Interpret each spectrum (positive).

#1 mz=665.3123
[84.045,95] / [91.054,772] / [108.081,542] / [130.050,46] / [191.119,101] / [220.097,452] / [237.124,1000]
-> By mass alone: 108.081 C7H10N+, 91.054 C7H7+, 84.045 C4H6NO+. Commonly read as 91.054 (benzyl or tropylium), though other structures fit. Tentative formulas, best first: C29H49N2O15+, score 0.12. RT = 69 s

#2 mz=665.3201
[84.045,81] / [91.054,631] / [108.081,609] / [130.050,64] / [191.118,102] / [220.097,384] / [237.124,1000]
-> By mass alone: 130.050 C5H8NO3+, 108.081 C7H10N+, 91.054 C7H7+, 84.045 C4H6NO+. Commonly read as 91.054 (benzyl or tropylium), though other structures fit. RT = 72 s

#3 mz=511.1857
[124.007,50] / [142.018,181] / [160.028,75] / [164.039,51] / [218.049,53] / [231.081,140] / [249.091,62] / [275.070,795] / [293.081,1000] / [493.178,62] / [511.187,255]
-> Tentative formulas, best first: C26H33NaO7P+, score 0.31. RT = 74 s

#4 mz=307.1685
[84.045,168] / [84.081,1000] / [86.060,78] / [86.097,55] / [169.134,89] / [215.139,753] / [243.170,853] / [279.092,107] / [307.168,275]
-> Tentative formulas, best first: C13H27N2O4S+, score 0.67. Top candidate: [M+H]+ of C13H26N2O4S. Under C13H27N2O4S+: fragment formulas: 243.170 C12H23N2O3+, 215.139 C10H19N2O3+, 169.134 C9H17N2O+, 86.097 C5H12N+, 86.060 C4H8NO+, 84.081 C5H10N+, 84.045 C4H6NO+. RT = 75 s

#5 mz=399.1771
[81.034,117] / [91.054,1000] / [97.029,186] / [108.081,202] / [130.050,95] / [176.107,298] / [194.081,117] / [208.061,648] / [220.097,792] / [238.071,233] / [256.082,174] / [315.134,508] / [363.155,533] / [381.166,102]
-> Likely metal adduct ion. RT = 76 s

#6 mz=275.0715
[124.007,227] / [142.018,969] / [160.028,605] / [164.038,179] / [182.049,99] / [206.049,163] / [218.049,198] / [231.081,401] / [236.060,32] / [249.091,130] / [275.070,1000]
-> Reads as calcium adduct ion (CaC12H15N2O3+). RT = 77 s

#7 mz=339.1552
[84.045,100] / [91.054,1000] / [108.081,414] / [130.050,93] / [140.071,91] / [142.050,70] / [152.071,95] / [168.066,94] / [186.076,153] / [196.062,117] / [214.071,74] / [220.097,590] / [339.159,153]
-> By mass alone: 168.066 C8H10NO3+, 152.071 C8H10NO2+, 142.050 C6H8NO3+, 140.071 C7H10NO2+, 130.050 C5H8NO3+, 108.081 C7H10N+, 91.054 C7H7+, 84.045 C4H6NO+. Commonly read as 91.054 (benzyl or tropylium), though other structures fit. Tentative formulas, best first: C16H23N2O6+, score 0.41. RT = 79 s

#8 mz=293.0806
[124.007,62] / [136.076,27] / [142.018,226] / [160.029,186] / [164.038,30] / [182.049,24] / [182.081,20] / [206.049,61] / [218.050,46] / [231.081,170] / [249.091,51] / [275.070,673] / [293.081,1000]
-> Reads as calcium adduct ion (CaC12H17N2O4+). RT = 80 s

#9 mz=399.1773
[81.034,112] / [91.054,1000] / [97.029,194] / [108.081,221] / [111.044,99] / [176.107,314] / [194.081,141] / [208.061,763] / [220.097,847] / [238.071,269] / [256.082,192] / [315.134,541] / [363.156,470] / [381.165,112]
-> Likely metal adduct ion. RT = 81 s

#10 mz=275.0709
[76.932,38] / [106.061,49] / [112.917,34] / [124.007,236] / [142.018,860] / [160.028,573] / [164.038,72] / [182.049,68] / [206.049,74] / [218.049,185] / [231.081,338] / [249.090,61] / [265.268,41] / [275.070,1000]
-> Reads as calcium adduct ion (CaC12H15N2O3+). RT = 83 s

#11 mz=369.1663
[81.034,460] "C5H5O+" / [84.045,172] "C4H6NO+" / [91.054,1000] "C7H7+" / [107.049,823] "C7H7O+" / [108.081,319] "C7H10N+" / [130.050,546] "C5H8NO3+" / [162.055,106] "C9H8NO2+" / [164.071,204] "C9H10NO2+" / [168.066,99] "C8H10NO3+" / [208.060,777] "C10H10NO4+ (C7H15NO3 lost)" / [220.097,659] "C12H14NO3+ (C5H11NO4 lost)" / [315.134,220] "C17H19N2O4+ (3 H2O lost)" / [333.144,178] "C17H21N2O5+ (2 H2O lost)" / [369.167,307] "precursor"
-> Likely formula C17H24N2O7 ([M+H]+, ion C17H25N2O7+). RT = 83 s

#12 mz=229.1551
[86.097,562] "C5H12N+ (C6H9NO3 lost)" / [116.071,1000] "C5H10NO2+ (C6H11NO lost)" / [170.081,68] "C8H12NO3+ (C3H9N lost)" / [229.155,147] "precursor"
-> Tentatively H-Ile-Pro-OH, CCC(C)C(N)C(=O)N1CCCC1C(=O)O or a related isomer (C11H20N2O3, [M+H]+). Likely class: Carboxylic acids and derivatives. RT = 85 s.
Candidates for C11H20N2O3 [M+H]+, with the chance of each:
- H-Ile-Pro-OH, CCC(C)C(N)C(=O)N1CCCC1C(=O)O: 0.18
- Leucylproline, CC(C)CC(N)C(=O)N1CCCC1C(=O)O: 0.14
- none of these: 0.68

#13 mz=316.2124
[85.065,33] / [115.039,54] "C5H7O3+" / [142.018,56] / [159.065,190] "C7H11O4+ (C9H19NO lost)" / [160.028,49] / [176.092,207] "C7H14NO4+ (C9H16O lost)" / [216.123,844] "C10H18NO4+ (C6H12O lost)" / [231.081,62] / [275.070,189] / [293.080,248] / [316.212,1000] "precursor"
-> Tentatively COC(=O)CCC(=O)OCCN1C(C)(C)CC(O)CC1(C)C (C16H29NO5, [M+H]+). RT = 85 s.
Candidates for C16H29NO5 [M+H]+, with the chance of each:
- COC(=O)CCC(=O)OCCN1C(C)(C)CC(O)CC1(C)C: 0.62
- C=C(CC(=O)OC)OOCCN1C(C)(C)CC(O)CC1(C)C: 0.06
- COC(=O)CCC(=O)OCCN1C(C)(C)CCC(O)C1(C)C: 0.03
- none of these: 0.29

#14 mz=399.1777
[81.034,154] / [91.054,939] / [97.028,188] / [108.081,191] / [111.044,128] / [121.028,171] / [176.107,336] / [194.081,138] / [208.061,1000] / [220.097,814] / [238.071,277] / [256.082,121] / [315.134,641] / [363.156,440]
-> Likely metal adduct ion. RT = 87 s

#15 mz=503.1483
[88.022,66] "C3H6NS+" / [99.056,36] / [107.049,293] "C7H7O+" / [132.048,68] "C5H10NOS+" / [142.087,32] / [159.059,77] "C6H11N2OS+" / [184.097,126] "C9H14NO3+" / [234.989,123] / [261.127,299] "C11H21N2O3S+" / [292.994,117] / [343.170,31] / [359.105,30] / [405.170,1000] "C17H29N2O7S+ (H3PO4 lost)"
-> Best ion formula, uncertain: C17H32N2O11PS+. This scan alone may not settle the call. RT = 89 s

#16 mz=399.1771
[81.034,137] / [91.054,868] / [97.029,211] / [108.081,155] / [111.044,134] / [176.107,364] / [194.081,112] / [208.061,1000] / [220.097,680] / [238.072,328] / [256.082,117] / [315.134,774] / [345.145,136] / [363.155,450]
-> Likely metal adduct ion. RT = 92 s

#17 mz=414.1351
[76.022,366] "C2H6NS+" / [84.045,53] "C4H6NO+" / [107.049,671] "C7H7O+" / [116.017,84] "C4H6NOS+" / [130.050,63] "C5H8NO3+" / [144.012,102] "C5H6NO2S+" / [162.022,498] "C5H8NO3S+" / [179.049,1000] / [182.064,46] "C9H12NOS+" / [233.059,208] / [285.090,52] "C12H17N2O4S+ (C5H7NO3 lost)" / [308.091,202] "C10H18N3O6S+ (C7H6O lost)"
-> Tentatively S-(4-Hydroxybenzyl)glutathione, NC(CCC(=O)NC(CSCc1ccc(O)cc1)C(=O)NCC(=O)O)C(=O)O or a related isomer (C17H23N3O7S, [M+H]+). Likely class: Carboxylic acids and derivatives. RT = 95 s.
Candidates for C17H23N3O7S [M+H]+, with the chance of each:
- S-(4-Hydroxybenzyl)glutathione, NC(CCC(=O)NC(CSCc1ccc(O)cc1)C(=O)NCC(=O)O)C(=O)O: 0.17
- NC(CCC(=O)NC(CSCc1ccccc1O)C(=O)NCC(=O)O)C(=O)O: 0.03
- none of these: 0.80

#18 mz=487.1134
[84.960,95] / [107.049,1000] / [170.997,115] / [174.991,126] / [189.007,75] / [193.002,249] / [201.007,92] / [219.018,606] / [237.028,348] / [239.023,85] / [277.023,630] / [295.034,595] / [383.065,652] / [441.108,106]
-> Precursor loses CH2O2 to 441.108. By mass alone: 107.049 C7H7O+. Tentative formulas, best first: C18H23N4O10S+, score 0.40. RT = 97 s

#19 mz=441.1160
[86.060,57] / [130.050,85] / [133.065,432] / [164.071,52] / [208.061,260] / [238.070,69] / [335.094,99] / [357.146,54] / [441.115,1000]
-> Tentative formulas, best first: C19H25N2O6S2+, score 0.68. Top candidate: [M+H]+ of C19H24N2O6S2. Under C19H25N2O6S2+: main product ions: 357.146 C19H21N2O5+, 335.094 C17H19O5S+, 208.061 C10H10NO4+, 164.071 C9H10NO2+, 133.065 C9H9O+, 130.050 C5H8NO3+, 86.060 C4H8NO+. RT = 98 s

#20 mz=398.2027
[85.029,1000] "C4H5O2+" / [97.029,691] "C5H5O2+" / [109.029,112] "C6H5O2+" / [115.039,461] "C5H7O3+" / [127.039,583] "C6H7O3+" / [133.050,416] "C5H9O4+" / [145.050,817] "C6H9O4+" / [163.060,251] "C6H11O5+" / [183.101,94] "C10H15O3+" / [195.102,93] "C11H15O3+" / [213.112,83] "C11H17O4+ (C5H15NO6 lost)" / [223.061,99] / [241.071,112] / [259.082,138]
-> Tentatively C=C(C)CCOC1OC(COC2OCC(O)C(O)C2O)C(O)C(O)C1O or a related isomer (C16H28O10, [M+NH4]+). Likely class: Fatty Acyls. RT = 101 s.
Candidates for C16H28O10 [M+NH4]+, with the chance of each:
- C=C(C)CCOC1OC(COC2OCC(O)C(O)C2O)C(O)C(O)C1O: 0.08
- C=C(C)CCOC1OC(COC2OC(CO)C(O)C2O)C(O)C(O)C1O: 0.05
- CCC=CCOC1OC(COC2OCC(O)C(O)C2O)C(O)C(O)C1O: 0.05
- none of these: 0.82

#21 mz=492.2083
[85.029,57] "C4H5O2+" / [87.044,83] "C4H7O2+" / [97.029,149] "C5H5O2+" / [103.054,99] "C8H7+" / [115.039,191] "C5H7O3+" / [131.049,1000] "C9H7O+" / [133.050,139] "C5H9O4+" / [150.076,51] "C5H12NO4+" / [163.076,433] "C10H11O2+"
-> Tentatively COc1cc(C=CCO)ccc1OC1OC(COC2OCC(O)(CO)C2O)C(O)C(O)C1O or a related isomer (C21H30O12, [M+NH4]+). RT = 104 s.
Candidates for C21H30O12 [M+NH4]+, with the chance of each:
- COc1cc(C=CCO)ccc1OC1OC(CO)C(O)C(OC2OCC(O)(CO)C2O)C1O: 0.06
- COc1cc(C=CCOC2OC(COC3OCC(O)(CO)C3O)C(O)C(O)C2O)ccc1O: 0.04
- COc1cc(C=CCO)ccc1OC1OC(COC2OCC(O)(CO)C2O)C(O)C(O)C1O: 0.04
- none of these: 0.86

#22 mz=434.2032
[85.029,65] "C4H5O2+" / [103.054,72] "C8H7+" / [119.049,64] "C8H7O+" / [131.049,1000] "C9H7O+" / [137.060,116] "C8H9O2+" / [148.052,81] / [151.075,105] "C9H11O2+" / [161.059,58] "C10H9O2+" / [163.076,954] "C10H11O2+" / [166.063,198] "C9H10O3+•" / [179.070,60] "C10H11O3+" / [181.086,399] "C10H13O3+" / [237.112,180] "C13H17O4+ (C6H15NO6 lost)" / [255.123,553] "C13H19O5+ (C6H13NO5 lost)"
-> Tentatively COc1cc(C=CCO)ccc1OC(CO)COC1OC(CO)C(O)C(O)C1O or a related isomer (C19H28O10, [M+NH4]+). RT = 108 s.
Candidates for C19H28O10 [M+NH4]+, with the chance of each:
- COc1cc(C=CCO)ccc1OC(CO)COC1OC(CO)C(O)C(O)C1O: 0.28
- COc1cc(C=CCOC(CO)COC2OC(CO)C(O)C(O)C2O)ccc1O: 0.13
- none of these: 0.59

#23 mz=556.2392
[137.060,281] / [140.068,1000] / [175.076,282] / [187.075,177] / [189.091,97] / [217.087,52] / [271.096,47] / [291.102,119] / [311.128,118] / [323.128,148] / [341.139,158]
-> Likely formula C26H34O12 ([M+NH4]+, ion C26H38NO12+). Much of the strong signal is not assigned to this ion. RT = 109 s

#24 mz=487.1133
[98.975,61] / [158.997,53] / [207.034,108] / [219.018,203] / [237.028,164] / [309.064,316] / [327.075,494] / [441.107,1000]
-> Likely metal adduct ion. RT = 111 s

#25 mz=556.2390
[119.049,155] "C8H7O+" / [131.049,615] "C9H7O+" / [137.060,1000] "C8H9O2+" / [151.076,118] "C9H11O2+" / [161.060,505] "C10H9O2+" / [163.076,446] "C10H11O2+" / [175.076,436] "C11H11O2+" / [187.076,278] "C12H11O2+" / [189.091,210] "C12H13O2+" / [205.086,136] "C12H13O3+" / [291.101,127] "C19H15O3+" / [311.127,296] / [323.126,231] / [341.139,193]
-> Tentatively COc1cc(C(OC2OC(CO)C(O)C(O)C2O)C(CO)Oc2ccc(C=CCO)cc2OC)ccc1O or a related isomer (C26H34O12, [M+NH4]+). RT = 124 s.
Candidates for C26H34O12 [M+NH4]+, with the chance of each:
- Citrusin A, COc1cc(C=CCO)ccc1OC(CO)C(O)c1ccc(OC2OC(CO)C(O)C(O)C2O)c(OC)c1: 0.30
- COc1ccc(C(OC2OC(CO)C(O)C(O)C2O)C(CO)Oc2ccc(C=CCO)cc2OC)cc1O: 0.13
- COc1cc(C(OC2OC(CO)C(O)C(O)C2O)C(CO)Oc2ccc(C=CCO)cc2OC)ccc1O: 0.11
- COc1cc(C(O)C(CO)Oc2ccc(C=CCOC3OC(CO)C(O)C(O)C3O)cc2OC)ccc1O: 0.07
- COc1cc(C(O)C(COC2OC(CO)C(O)C(O)C2O)Oc2ccc(C=CCO)cc2OC)ccc1O: 0.07
- none of these: 0.32

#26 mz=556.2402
[91.054,72] "C7H7+" / [119.049,317] "C8H7O+" / [131.049,390] "C9H7O+" / [133.065,108] "C9H9O+" / [137.060,1000] "C8H9O2+" / [147.045,139] "C9H7O2+" / [151.076,280] "C9H11O2+" / [161.060,348] "C10H9O2+" / [163.076,788] "C10H11O2+" / [175.075,349] "C11H11O2+" / [179.071,323] "C10H11O3+" / [187.076,146] "C12H11O2+" / [309.113,246] / [311.128,228]
-> Tentatively COc1cc(C(OC2OC(CO)C(O)C(O)C2O)C(CO)Oc2ccc(C=CCO)cc2OC)ccc1O or a related isomer (C26H34O12, [M+NH4]+). RT = 135 s.
Candidates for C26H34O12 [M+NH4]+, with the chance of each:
- Citrusin A, COc1cc(C=CCO)ccc1OC(CO)C(O)c1ccc(OC2OC(CO)C(O)C(O)C2O)c(OC)c1: 0.30
- COc1ccc(C(OC2OC(CO)C(O)C(O)C2O)C(CO)Oc2ccc(C=CCO)cc2OC)cc1O: 0.13
- COc1cc(C(OC2OC(CO)C(O)C(O)C2O)C(CO)Oc2ccc(C=CCO)cc2OC)ccc1O: 0.11
- COc1cc(C(O)C(CO)Oc2ccc(C=CCOC3OC(CO)C(O)C(O)C3O)cc2OC)ccc1O: 0.07
- COc1cc(C(O)C(COC2OC(CO)C(O)C(O)C2O)Oc2ccc(C=CCO)cc2OC)ccc1O: 0.07
- none of these: 0.32

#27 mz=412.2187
[83.086,386] "C6H11+" / [85.029,1000] "C4H5O2+" / [87.044,54] "C4H7O2+" / [97.029,713] "C5H5O2+" / [109.028,59] "C6H5O2+" / [115.039,407] "C5H7O3+" / [127.039,480] "C6H7O3+" / [133.050,344] "C5H9O4+" / [145.050,698] "C6H9O4+" / [163.061,192] "C6H11O5+" / [223.060,106] "C11H11O5+ (C6H23NO5 lost)" / [241.071,117] / [259.081,156] / [309.092,36]
-> Likely 3-Hexenylvicianoside, CCC=CCCOC1OC(COC2OCC(O)C(O)C2O)C(O)C(O)C1O or a close isomer (C17H30O10, [M+NH4]+). RT = 136 s.
Candidates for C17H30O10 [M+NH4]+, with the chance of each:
- 3-Hexenylvicianoside, CCC=CCCOC1OC(COC2OCC(O)C(O)C2O)C(O)C(O)C1O: 0.40
- CCC=CCCOC1OC(COC2OC(CO)C(O)C2O)C(O)C(O)C1O: 0.09
- CCC=CCCOC1OC(COC2OCC(O)(CO)C2O)C(O)C(O)C1O: 0.04
- none of these: 0.47

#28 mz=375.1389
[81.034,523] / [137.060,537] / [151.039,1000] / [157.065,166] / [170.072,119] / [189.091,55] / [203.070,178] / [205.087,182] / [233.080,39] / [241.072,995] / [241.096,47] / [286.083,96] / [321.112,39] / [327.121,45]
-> By mass alone: 170.072 C10H8N3+, 137.060 C8H9O2+, 81.034 C5H5O+. RT = 142 s

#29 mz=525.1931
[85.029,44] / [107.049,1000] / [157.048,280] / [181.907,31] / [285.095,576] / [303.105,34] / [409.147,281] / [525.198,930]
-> By mass alone: 107.049 C7H7O+. Tentative formulas, best first: C23H34NaO12+, score 0.35. RT = 148 s

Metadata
Organism: Cucumis melo
Acquired on: Q Exactive
Preparation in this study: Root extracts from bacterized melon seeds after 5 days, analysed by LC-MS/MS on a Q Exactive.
This injection: setting: root position: inicio; material: seed root; treatment: uninoculated control; time: 5 days
Data set: Bacterized roots 3
